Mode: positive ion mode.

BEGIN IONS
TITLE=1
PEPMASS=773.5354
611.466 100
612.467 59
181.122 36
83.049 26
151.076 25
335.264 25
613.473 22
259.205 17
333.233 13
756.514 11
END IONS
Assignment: Formula: undetermined. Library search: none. tR 1206 s.

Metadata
The study covers: Myoporeae, Eremophila, Bontia daphnoides, Myoporum
Acquired on: micrOTOF-Q II
Preparation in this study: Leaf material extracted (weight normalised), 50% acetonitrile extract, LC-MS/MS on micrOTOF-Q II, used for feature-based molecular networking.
Material: leaf extract
Data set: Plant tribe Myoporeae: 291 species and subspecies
